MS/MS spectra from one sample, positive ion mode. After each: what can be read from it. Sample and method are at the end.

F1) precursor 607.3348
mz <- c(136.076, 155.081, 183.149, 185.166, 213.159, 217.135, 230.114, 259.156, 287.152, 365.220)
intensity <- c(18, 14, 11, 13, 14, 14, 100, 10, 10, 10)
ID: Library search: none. No formula scored well. RT 168 s.

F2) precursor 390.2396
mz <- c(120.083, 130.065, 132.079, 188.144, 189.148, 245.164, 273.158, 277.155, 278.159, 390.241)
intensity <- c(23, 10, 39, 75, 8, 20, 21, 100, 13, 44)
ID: Best ion formula, uncertain: C21H32N3O4+. RT 180 s.
Peak assignments: 130.065 C9H8N+ | 132.079 C9H10N+ | 188.144 C13H18N+ | 245.164 C15H21N2O+ | 273.158 C16H21N2O2+ | 390.241 C21H32N3O4+ precursor

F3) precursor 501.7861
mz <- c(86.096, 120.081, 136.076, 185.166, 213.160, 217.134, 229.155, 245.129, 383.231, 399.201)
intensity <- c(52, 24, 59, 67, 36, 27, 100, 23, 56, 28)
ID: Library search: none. No formula scored well. By mass alone: 120.081 C8H10N+, 86.096 C5H12N+. Commonly read as 120.081 (phenylalanine immonium), 86.096 (leucine or isoleucine immonium), though other structures fit. RT 173 s.

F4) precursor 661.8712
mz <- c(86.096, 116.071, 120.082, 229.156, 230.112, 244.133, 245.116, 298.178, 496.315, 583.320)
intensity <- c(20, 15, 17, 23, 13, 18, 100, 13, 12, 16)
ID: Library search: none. No formula scored well. By mass alone: 116.071 C5H10NO2+, 86.096 C5H12N+. Commonly read as 86.096 (leucine or isoleucine immonium), though other structures fit. RT 171 s.

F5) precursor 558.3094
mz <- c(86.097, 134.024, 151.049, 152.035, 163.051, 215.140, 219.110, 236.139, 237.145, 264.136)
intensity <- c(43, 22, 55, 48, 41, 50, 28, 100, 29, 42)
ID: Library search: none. No formula scored well. By mass alone: 86.097 C5H12N+. Commonly read as 86.097 (leucine or isoleucine immonium), though other structures fit. RT 179 s.

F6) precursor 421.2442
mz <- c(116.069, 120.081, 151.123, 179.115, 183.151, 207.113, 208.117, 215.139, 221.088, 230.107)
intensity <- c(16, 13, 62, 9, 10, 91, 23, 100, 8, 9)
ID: C21H33N4O5+; most likely C21H32N4O5 as [M+H]+. No structure assigned. Likely class: Carboxylic acids and derivatives. RT 178 s.
Peak assignments: 120.081 C8H10N+ | 151.123 C9H15N2+ | 207.113 C11H15N2O2+ | 215.139 C10H19N2O3+ | 221.088 C6H13N4O5+

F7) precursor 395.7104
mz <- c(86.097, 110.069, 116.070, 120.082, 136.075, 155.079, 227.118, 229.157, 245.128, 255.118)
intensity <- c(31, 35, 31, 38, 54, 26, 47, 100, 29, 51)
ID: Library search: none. No formula scored well. By mass alone: 116.070 C5H10NO2+, 86.097 C5H12N+. Commonly read as 86.097 (leucine or isoleucine immonium), though other structures fit. RT 167 s.

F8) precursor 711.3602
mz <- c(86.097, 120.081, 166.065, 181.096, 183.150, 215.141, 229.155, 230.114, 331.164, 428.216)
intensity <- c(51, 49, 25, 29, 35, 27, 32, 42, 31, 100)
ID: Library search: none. No formula scored well. By mass alone: 120.081 C8H10N+, 86.097 C5H12N+. Commonly read as 120.081 (phenylalanine immonium), 86.097 (leucine or isoleucine immonium), though other structures fit. RT 172 s.

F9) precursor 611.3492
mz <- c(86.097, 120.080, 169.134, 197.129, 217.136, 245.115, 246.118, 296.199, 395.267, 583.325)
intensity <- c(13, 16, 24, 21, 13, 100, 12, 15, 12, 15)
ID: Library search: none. No formula scored well. By mass alone: 86.097 C5H12N+. RT 171 s.

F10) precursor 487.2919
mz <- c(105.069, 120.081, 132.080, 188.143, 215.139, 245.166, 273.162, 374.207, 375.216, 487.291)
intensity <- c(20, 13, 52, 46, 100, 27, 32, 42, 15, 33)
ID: C26H39N4O5+; most likely C26H38N4O5 as [M+H]+. No structure assigned. RT 178 s.
Peak assignments: 105.069 C8H9+ | 120.081 C8H10N+ | 132.080 C9H10N+ | 188.143 C13H18N+ | 215.139 C10H19N2O3+ | 245.166 C15H21N2O+ | 273.162 C16H21N2O2+ | 487.291 C26H39N4O5+ precursor

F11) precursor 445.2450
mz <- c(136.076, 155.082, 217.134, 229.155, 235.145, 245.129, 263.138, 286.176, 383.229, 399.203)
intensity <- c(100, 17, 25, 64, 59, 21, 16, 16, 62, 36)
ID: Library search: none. Ranked ion formulas (unconfirmed): C23H33N4O5+ (score 0.09, explains 100%). Mass differences fit C2H6O to 399.203. RT 168 s.

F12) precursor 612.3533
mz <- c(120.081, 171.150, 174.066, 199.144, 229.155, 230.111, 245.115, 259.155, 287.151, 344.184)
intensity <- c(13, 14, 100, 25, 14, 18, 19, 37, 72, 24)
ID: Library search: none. No formula scored well. By mass alone: 120.081 C8H10N+. RT 174 s.

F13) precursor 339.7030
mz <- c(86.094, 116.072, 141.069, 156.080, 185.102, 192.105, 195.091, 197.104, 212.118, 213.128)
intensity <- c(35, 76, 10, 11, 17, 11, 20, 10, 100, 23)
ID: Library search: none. No formula scored well. By mass alone: 116.072 C5H10NO2+. RT 175 s.

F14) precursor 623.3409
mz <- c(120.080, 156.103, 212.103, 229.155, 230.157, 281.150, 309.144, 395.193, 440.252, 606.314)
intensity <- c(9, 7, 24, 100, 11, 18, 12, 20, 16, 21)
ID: C29H47N6O9+; most likely C29H46N6O9 as [M+H]+. No structure assigned. RT 174 s.
Peak assignments: 120.080 C8H10N+ | 156.103 C8H14NO2+ | 212.103 C9H14N3O3+ | 229.155 C11H21N2O3+ | 395.193 C18H27N4O6+ | 606.314 C29H44N5O9+

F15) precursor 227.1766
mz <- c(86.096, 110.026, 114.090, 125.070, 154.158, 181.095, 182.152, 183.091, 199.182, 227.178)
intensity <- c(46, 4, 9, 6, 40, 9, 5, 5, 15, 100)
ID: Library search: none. Ranked ion formulas (unconfirmed): C12H23N2O2+ (score 0.32, explains 53%). Mass differences fit CO to 199.182. By mass alone: 154.158 C10H20N+, 86.096 C5H12N+. Commonly read as 86.096 (leucine or isoleucine immonium), though other structures fit. RT 170 s.

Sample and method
Source given for the study: Escherichia coli
Acquired on: maXis 4G
Preparation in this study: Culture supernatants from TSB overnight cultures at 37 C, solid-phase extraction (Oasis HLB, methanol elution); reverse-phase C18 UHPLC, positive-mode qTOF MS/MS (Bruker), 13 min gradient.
Material: culture supernatant
Extract: solid-phase extraction, methanol eluate
Medium: tryptic soy broth
Project: AMG Bloom Attack
Tags: bacteria, cultures, bloom
Repository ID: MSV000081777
